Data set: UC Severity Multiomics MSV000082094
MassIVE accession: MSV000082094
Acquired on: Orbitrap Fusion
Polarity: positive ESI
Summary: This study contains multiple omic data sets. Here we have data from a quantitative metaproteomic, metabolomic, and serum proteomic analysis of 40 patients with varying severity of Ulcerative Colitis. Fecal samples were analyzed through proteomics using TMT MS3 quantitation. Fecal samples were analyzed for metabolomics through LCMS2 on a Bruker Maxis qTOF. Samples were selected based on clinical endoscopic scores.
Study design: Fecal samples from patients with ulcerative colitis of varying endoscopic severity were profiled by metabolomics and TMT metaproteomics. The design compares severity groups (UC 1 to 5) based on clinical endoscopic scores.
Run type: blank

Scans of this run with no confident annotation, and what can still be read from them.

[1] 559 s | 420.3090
108.0446 : 19 C6H6NO+
110.0602 : 10 C6H8NO+
136.0387 : 100 C7H6NO2+
137.0415 : 8
154.0495 : 9 C7H8NO3+
164.0325 : 5 C8H6NO3+
402.2969 : 8 C25H40NO3+ loss of H2O
420.3065 : 17 C25H42NO4+ precursor
Call: [M+H]+ of C25H41NO4; probably 2-hydroxy-5-(octadecanoylamino)benzoic acid, CCCCCCCCCCCCCCCCCC(=O)Nc1ccc(O)c(C(=O)O)c1 or a near isomer. Likely class: Benzene and substituted derivatives.
Ranked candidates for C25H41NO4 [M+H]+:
2-hydroxy-5-(octadecanoylamino)benzoic acid, CCCCCCCCCCCCCCCCCC(=O)Nc1ccc(O)c(C(=O)O)c1, p=76%
other, p=24%

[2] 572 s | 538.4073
105.0695 : 6 C8H9+
111.0777 : 5
121.1016 : 5 C9H13+
123.0388 : 6
123.0795 : 7 C8H11O+
137.1290 : 7
145.1044 : 6
150.1280 : 8 C10H16N+
161.0910 : 6
163.1119 : 11 C11H15O+
171.1175 : 5 C13H15+
177.0856 : 5
181.1214 : 60 C11H17O2+
182.1228 : 9
183.0651 : 6 C9H11O4+
183.1302 : 5
185.1365 : 5
193.1263 : 5
206.1167 : 5 C12H16NO2+
207.1062 : 6
208.1317 : 27 C12H18NO2+
210.1395 : 6
221.0798 : 5 C12H13O4+
222.1115 : 9 C12H16NO3+
226.1430 : 6 C12H20NO3+
234.1114 : 11 C13H16NO3+
235.1224 : 7
236.1260 : 100 C13H18NO3+
237.1309 : 20
252.1223 : 4 C13H18NO4+
254.1367 : 11 C13H20NO4+
267.1198 : 5 C14H19O5+
293.1325 : 5
307.1562 : 4
309.1278 : 5
337.1604 : 5
Call: Best ion formula, uncertain: C31H56NO6+.

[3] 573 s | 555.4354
123.0409 : 8
127.0892 : 5
138.0645 : 4
150.1268 : 12 C10H16N+
161.0947 : 5 C11H13O+
177.0871 : 14 C6H13N2O4+
179.1080 : 7
181.1216 : 59 C11H17O2+
182.1214 : 10
183.0634 : 5 C9H11O4+
193.0833 : 8
197.0779 : 14
206.1099 : 9
207.1004 : 8 C12H15O3+
208.1316 : 30 C12H18NO2+
209.1297 : 6
211.0827 : 5
216.1054 : 9
226.1040 : 6
234.1099 : 13 C13H16NO3+
235.1191 : 6
236.1266 : 100 C13H18NO3+
237.1294 : 10
251.0882 : 5
252.1178 : 16
253.1369 : 6 C9H21N2O6+
254.1373 : 33 C13H20NO4+
265.1021 : 5
272.1267 : 5 C16H18NO3+
279.1161 : 5
290.1335 : 5
295.1422 : 4
303.1514 : 6
309.1653 : 7
334.1245 : 10
446.2532 : 16
Call: Best ion formula, uncertain: C31H59N2O6+. This ion alone may not settle the call.

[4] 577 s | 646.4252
188.1433 : 2 C13H18N+
189.1296 : 2
205.0865 : 2 C12H13O3+
207.1434 : 2
216.0982 : 2 C11H15NNaO2+
216.1364 : 7
218.1533 : 2 C14H20NO+
223.0917 : 2 C10H16NaO4+
234.1481 : 11 C14H20NO2+
235.1315 : 2 C14H19O3+
244.1308 : 3
262.1434 : 14 C15H20NO3+
263.1474 : 3
278.1365 : 2
280.1514 : 27
281.1584 : 4 C12H25O7+
298.1605 : 6 C13H25NNaO5+
299.1660 : 2
305.1679 : 4
362.1539 : 2 C17H25NNaO6+
414.2594 : 5 C23H37NNaO4+
415.2535 : 2
472.2653 : 2 C25H39NNaO6+
474.2808 : 14 C25H41NNaO6+
475.2880 : 3 C25H42NNaO6+•
526.3868 : 5
527.3842 : 4
534.3026 : 10 C27H45NNaO8+
535.2958 : 2
584.3912 : 1
586.4035 : 29 C33H57NNaO6+ loss of C2H4O2
587.4084 : 9
588.4115 : 2
590.4041 : 1
644.4117 : 4
646.4258 : 100 C35H61NNaO8+ precursor
Call: Best ion formula, uncertain: C35H61NNaO8+.

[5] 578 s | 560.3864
121.0641 : 2 C8H9O+
162.1279 : 4 C11H16N+
163.1107 : 5 C11H15O+
180.1357 : 3 C9H19NNaO+
190.1214 : 15 C12H16NO+
191.1269 : 2
197.0807 : 4 C10H13O4+
208.1328 : 11 C12H18NO2+
209.1181 : 2
216.0979 : 4 C11H15NNaO2+
218.1166 : 4 C13H16NO2+
234.1103 : 4
236.1268 : 27 C13H18NO3+
237.1279 : 3
252.1219 : 7 C13H18NO4+
254.1368 : 33
255.1424 : 6
276.1183 : 6 C13H19NNaO4+
303.1551 : 5 C16H24NaO4+
305.1706 : 9 C16H26NaO4+
306.1735 : 2
336.1438 : 5
386.2285 : 6 C21H33NNaO4+
388.2440 : 31 C21H35NNaO4+
389.2444 : 6
446.2472 : 3 C23H37NNaO6+
448.2651 : 31 C23H39NNaO6+
449.2696 : 9
498.3570 : 4
500.3690 : 42 C29H51NNaO4+ loss of C2H4O2
501.3730 : 12
502.3814 : 2 C29H53NNaO4+ loss of C2H2O2
558.3715 : 8
560.3910 : 100 C31H55NNaO6+ precursor
Call: Ion C31H55NNaO6+, likely [M+Na]+ of C31H55NO6; structure open.

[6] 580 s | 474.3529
95.0415 : 3
105.0674 : 3
111.1112 : 3
119.0848 : 3 C9H11+
123.0848 : 3
135.0766 : 3
137.0568 : 7
137.0940 : 2
140.0831 : 3
155.0664 : 3
171.0754 : 4
174.0975 : 3
175.0642 : 3
177.1276 : 3 C12H17O+
195.1381 : 3 C12H19O2+
197.0911 : 4
205.0450 : 2
206.1161 : 2 C12H16NO2+
234.2207 : 2 C16H28N+
236.0920 : 2 C12H14NO4+
247.1289 : 3
250.1009 : 9
253.1248 : 3
267.1233 : 3
305.1688 : 3
307.1138 : 3
312.1904 : 3
357.2506 : 2
361.1869 : 4
362.2293 : 40 C21H32NO4+
363.2270 : 11
387.1979 : 2
417.3673 : 3
425.3282 : 2
472.3377 : 4
474.3543 : 100 C29H48NO4+ precursor
Call: Best ion formula, uncertain: C29H48NO4+. This scan alone may not settle the call.

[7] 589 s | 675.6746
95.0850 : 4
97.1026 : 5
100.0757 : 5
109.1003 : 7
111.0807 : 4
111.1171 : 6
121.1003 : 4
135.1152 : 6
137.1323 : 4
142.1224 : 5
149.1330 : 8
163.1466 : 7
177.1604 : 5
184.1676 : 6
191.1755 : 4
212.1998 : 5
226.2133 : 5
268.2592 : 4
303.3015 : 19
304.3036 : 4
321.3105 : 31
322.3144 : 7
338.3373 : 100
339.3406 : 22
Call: Composition C44H87N2O2+; not identified further. Much of the strong signal is not assigned to this ion.

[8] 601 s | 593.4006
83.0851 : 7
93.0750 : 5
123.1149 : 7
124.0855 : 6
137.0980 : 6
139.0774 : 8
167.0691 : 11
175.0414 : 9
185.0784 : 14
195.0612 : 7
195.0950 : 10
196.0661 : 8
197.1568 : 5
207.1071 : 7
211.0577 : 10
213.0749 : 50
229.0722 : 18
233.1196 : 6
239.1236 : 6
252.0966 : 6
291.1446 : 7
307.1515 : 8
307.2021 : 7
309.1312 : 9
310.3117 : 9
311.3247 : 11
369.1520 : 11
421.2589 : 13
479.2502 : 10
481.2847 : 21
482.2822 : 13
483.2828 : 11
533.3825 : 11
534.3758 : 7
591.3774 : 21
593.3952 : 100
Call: Best ion formula, uncertain: C32H58NaO8+. This scan alone may not settle the call.

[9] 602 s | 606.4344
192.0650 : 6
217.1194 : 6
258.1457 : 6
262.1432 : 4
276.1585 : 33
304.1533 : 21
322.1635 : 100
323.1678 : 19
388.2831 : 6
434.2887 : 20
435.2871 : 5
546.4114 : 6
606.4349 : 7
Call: Ranked ion formulas (unconfirmed): C35H60NO7+ 0.50. If C35H60NO7+: peaks explained: 546.4114 C33H56NO5+, 434.2887 C25H40NO5+, 388.2831 C24H38NO3+, 322.1635 C17H24NO5+, 304.1533 C17H22NO4+, 276.1585 C16H22NO3+, 262.1432 C15H20NO3+, 192.0650 C10H10NO3+. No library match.

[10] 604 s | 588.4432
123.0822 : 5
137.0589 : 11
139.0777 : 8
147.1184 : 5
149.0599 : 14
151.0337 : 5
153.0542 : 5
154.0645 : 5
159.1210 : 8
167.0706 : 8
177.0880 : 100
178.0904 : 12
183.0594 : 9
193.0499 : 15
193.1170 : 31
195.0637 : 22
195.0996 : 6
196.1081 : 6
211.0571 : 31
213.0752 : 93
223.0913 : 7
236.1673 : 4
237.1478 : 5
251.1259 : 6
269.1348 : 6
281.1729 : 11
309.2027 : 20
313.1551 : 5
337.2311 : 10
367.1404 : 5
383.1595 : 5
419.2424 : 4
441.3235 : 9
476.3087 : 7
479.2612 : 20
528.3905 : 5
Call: Best ion formula, uncertain: C32H62NO8+. This ion alone may not settle the call.

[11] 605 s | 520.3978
125.0976 : 4
149.0943 : 14 C10H13O+
190.1203 : 14
191.1045 : 26 C12H15O2+
192.1095 : 6
208.1316 : 8 C12H18NO2+
209.1145 : 11
219.0989 : 7
232.1317 : 17 C14H18NO2+
250.1416 : 100 C14H20NO3+
251.1453 : 14
278.1362 : 22 C15H20NO4+
296.1432 : 14
408.2731 : 9 C23H38NO5+
409.2776 : 6
520.3983 : 17 C31H54NO5+ precursor
Call: Best ion formula, uncertain: C31H54NO5+. This scan alone may not settle the call.

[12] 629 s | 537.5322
98.0711 : 4
105.0750 : 6
147.1230 : 5
149.1326 : 4 C11H17+
151.0704 : 5
152.1454 : 4
153.0552 : 4
159.1150 : 4 C12H15+
171.1096 : 4
177.0871 : 6
189.1685 : 4
193.0918 : 8
220.1684 : 6 C14H22NO+
221.1134 : 4
249.1081 : 5
251.1187 : 5
266.1651 : 5
281.1314 : 5
281.2977 : 15
282.2771 : 100 C18H36NO+
283.2839 : 14
295.1471 : 4
299.3026 : 20 C18H39N2O+
336.7986 : 5
363.7883 : 4
416.8149 : 4
490.3198 : 5
535.2448 : 4
Call: Ion C34H69N2O2+, likely [M+H]+ of C34H68N2O2; structure open. Likely class: Fatty Acyls.
Ranked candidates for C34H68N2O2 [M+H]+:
N-[2-(hexadecanoylamino)ethyl]hexadecanamide, CCCCCCCCCCCCCCCC(=O)NCCNC(=O)CCCCCCCCCCCCCCC, p=39%
2-hexyl-N-[2-(2-hexyldecanoylamino)ethyl]decanamide, CCCCCCCCC(CCCCCC)C(=O)NCCNC(=O)C(CCCCCC)CCCCCCCC, p=4%
other, p=57%

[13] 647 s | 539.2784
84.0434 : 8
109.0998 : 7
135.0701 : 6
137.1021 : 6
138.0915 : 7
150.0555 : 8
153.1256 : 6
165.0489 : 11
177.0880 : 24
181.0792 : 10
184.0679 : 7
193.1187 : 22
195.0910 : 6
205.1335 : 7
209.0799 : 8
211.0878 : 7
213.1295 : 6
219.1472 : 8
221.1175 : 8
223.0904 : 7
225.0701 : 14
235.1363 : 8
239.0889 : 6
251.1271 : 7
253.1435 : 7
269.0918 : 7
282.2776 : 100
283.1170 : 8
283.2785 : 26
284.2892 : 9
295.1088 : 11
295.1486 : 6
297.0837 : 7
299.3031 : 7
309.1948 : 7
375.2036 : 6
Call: Best ion formula, uncertain: C26H44NaO10+. This spectrum alone may not be enough to confirm it. Much of the strong signal is not assigned to this ion.

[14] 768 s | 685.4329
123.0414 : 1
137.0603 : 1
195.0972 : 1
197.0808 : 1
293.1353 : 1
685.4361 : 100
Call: Best ion formula, uncertain: C42H63NaO4P+. This ion alone may not settle the call.

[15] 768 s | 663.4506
171.0750 : 5
179.0653 : 10
181.0816 : 6
182.0954 : 8
191.0283 : 7
194.0834 : 9
195.1005 : 8
197.0794 : 12
205.0814 : 5
209.0710 : 6
223.0958 : 13
235.1404 : 6
237.0721 : 9
259.1403 : 5
261.0594 : 6
277.1905 : 7 C14H30O3P+
291.1017 : 6
305.2378 : 6
311.1484 : 9
316.2167 : 6
345.2372 : 6
364.2462 : 6
371.1761 : 8 C22H28O3P+
379.1125 : 7
383.1376 : 8 C22H24O4P+
439.1948 : 23
440.2118 : 7
448.3092 : 6
495.2621 : 100 C30H40O4P+
496.2653 : 45
551.3247 : 97 C34H48O4P+
552.3234 : 29
592.5214 : 7
607.3881 : 49 C38H56O4P+ loss of C4H8
608.3946 : 21 C38H57O4P+•
663.4456 : 28 C42H64O4P+ precursor
Call: [M+H]+ of C42H63O4P, probably Tris(2,4-di-tert-butylphenyl)phosphate, CC(C)(C)c1ccc(OP(=O)(Oc2ccc(C(C)(C)C)cc2C(C)(C)C)Oc2ccc(C(C)(C)C)cc2C(C)(C)C)c(C(C)(C)C)c1. Likely class: Organic phosphoric acids and derivatives.
Ranked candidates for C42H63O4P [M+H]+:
Tris(2,4-di-tert-butylphenyl)phosphate, CC(C)(C)c1ccc(OP(=O)(Oc2ccc(C(C)(C)C)cc2C(C)(C)C)Oc2ccc(C(C)(C)C)cc2C(C)(C)C)c(C(C)(C)C)c1, p=78%
other, p=22%

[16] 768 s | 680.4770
179.0625 : 6
191.0753 : 8
207.1332 : 6
221.1389 : 7
223.0866 : 9
235.0919 : 8
237.1097 : 7
251.1194 : 7
253.1023 : 6
258.0952 : 6
303.1154 : 7
307.1580 : 9
307.2220 : 6
313.1587 : 6 C23H21O+
321.1732 : 8
321.2119 : 7
329.1578 : 12
353.1516 : 6
353.1895 : 9 C26H25O+
379.1594 : 7
409.1784 : 6
439.2082 : 19
495.2602 : 67 C30H40O4P+
496.2687 : 38 C30H41O4P+•
497.2700 : 6
551.3263 : 100 C34H48O4P+
552.3356 : 16 C34H49O4P+•
553.3345 : 14
607.3894 : 93 C38H56O4P+ loss of C4H11N
608.3925 : 31
609.3856 : 7
663.4509 : 47 C42H64O4P+ loss of NH3
664.4400 : 10
665.4648 : 10
666.4785 : 6
677.4286 : 6
Call: Best ion formula, uncertain: C42H67NO4P+. This ion alone may not settle the call.
